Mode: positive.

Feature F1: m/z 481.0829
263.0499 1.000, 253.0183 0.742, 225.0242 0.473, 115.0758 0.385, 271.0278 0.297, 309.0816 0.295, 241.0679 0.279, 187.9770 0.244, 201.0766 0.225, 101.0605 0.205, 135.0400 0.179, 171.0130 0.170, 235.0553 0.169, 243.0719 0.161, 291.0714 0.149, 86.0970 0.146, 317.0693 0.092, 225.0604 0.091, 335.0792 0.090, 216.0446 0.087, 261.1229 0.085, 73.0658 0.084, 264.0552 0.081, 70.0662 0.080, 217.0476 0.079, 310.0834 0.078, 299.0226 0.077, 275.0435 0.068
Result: Low-mass fragments fit 115.0758 C6H11O2+, 101.0605 C5H9O2+, 86.0970 C5H12N+, 73.0658 C4H9O+, 70.0662 C4H8N+. tR 2.8 min.

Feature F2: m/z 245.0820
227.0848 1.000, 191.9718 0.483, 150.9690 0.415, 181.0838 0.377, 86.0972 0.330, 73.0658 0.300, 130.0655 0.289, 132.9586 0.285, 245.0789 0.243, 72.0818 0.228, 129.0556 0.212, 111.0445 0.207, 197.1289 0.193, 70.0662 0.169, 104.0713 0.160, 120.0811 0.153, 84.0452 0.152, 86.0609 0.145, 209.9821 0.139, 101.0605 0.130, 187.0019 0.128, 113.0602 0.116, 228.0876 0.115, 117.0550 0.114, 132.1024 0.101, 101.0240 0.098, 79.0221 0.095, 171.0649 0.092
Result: Low-mass fragments fit 113.0602 C6H9O2+, 111.0445 C6H7O2+, 104.0713 C4H10NO2+, 101.0240 C4H5O3+, 86.0972 C5H12N+, 86.0609 C4H8NO+, 84.0452 C4H6NO+, 73.0658 C4H9O+, 72.0818 C4H10N+, 70.0662 C4H8N+. Commonly read as 86.0972 (leucine or isoleucine immonium), 84.0452 (glutamate or glutamine fragment), 70.0662 (proline immonium), though other structures fit. tR 2.8 min.

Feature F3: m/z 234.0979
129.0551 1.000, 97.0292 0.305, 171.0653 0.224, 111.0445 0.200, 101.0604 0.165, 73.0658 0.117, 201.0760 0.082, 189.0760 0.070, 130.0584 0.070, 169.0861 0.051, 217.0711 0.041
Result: Likely formula C9H12O6 ([M+NH4]+, ion C9H16NO6+). tR 2.7 min.
Peak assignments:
73.0658 C4H9O+
97.0292 C5H5O2+
101.0604 C5H9O2+
111.0445 C6H7O2+
129.0551 C6H9O3+
171.0653 C8H11O4+ (loss of CH5NO2)
189.0760 C8H13O5+ (loss of CH3NO)
217.0711 C9H13O6+ (loss of NH3)

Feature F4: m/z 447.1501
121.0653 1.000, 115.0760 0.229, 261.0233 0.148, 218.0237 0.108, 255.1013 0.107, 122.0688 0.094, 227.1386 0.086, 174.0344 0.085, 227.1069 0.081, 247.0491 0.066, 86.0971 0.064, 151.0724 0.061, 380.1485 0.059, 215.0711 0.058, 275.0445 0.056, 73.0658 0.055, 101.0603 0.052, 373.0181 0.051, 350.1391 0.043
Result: Tentative formulas, best first: C20H23N4O8+ 0.17. Low-mass fragments fit 115.0760 C6H11O2+, 101.0603 C5H9O2+, 86.0971 C5H12N+, 73.0658 C4H9O+. tR 2.8 min.

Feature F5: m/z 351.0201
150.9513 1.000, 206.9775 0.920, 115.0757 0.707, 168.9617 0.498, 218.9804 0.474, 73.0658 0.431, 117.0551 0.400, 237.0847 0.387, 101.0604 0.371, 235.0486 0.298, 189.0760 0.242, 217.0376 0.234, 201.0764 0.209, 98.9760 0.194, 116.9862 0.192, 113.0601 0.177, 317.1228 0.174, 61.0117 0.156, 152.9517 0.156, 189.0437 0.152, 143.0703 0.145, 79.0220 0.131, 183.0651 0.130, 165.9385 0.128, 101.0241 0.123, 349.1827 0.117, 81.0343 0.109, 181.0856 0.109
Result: Low-mass fragments fit 117.0551 C5H9O3+, 115.0757 C6H11O2+, 113.0601 C6H9O2+, 101.0604 C5H9O2+, 101.0241 C4H5O3+, 81.0343 C5H5O+, 73.0658 C4H9O+. tR 2.8 min.

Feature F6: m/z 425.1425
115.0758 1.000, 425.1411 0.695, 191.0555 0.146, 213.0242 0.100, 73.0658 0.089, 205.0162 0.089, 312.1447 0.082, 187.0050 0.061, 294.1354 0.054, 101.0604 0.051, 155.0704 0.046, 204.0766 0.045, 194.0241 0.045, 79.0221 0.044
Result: Low-mass fragments fit 115.0758 C6H11O2+, 101.0604 C5H9O2+, 73.0658 C4H9O+. tR 2.8 min.

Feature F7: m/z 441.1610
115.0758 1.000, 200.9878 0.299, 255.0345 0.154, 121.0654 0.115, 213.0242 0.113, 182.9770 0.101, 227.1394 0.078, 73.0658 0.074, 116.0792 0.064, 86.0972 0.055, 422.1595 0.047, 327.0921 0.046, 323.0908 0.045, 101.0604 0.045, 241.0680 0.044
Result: Low-mass fragments fit 115.0758 C6H11O2+, 86.0972 C5H12N+, 73.0658 C4H9O+. tR 2.8 min.

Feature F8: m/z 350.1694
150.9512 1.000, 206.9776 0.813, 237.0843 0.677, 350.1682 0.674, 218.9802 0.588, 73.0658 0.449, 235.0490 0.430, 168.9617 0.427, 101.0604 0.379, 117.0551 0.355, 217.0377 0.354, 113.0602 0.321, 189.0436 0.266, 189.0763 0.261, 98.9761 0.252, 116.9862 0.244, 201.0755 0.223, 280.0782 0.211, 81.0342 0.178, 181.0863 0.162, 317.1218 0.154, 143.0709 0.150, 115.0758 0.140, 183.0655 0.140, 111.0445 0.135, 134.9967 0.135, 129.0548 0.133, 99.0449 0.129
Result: Low-mass fragments fit 143.0709 C7H11O3+, 117.0551 C5H9O3+, 115.0758 C6H11O2+, 113.0602 C6H9O2+, 111.0445 C6H7O2+, 101.0604 C5H9O2+, 99.0449 C5H7O2+, 81.0342 C5H5O+, 73.0658 C4H9O+. tR 2.8 min.

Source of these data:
Species: Fusarium fujikuroi
Mass spectrometer: Q Exactive
Material: culture extract
Medium: low-nitrogen ICI medium (6 mM NH4NO3)
Treatment: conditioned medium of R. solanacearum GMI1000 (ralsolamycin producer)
Study: Fusarium
Tags: Co-Culture 10% ICI 100% ICI
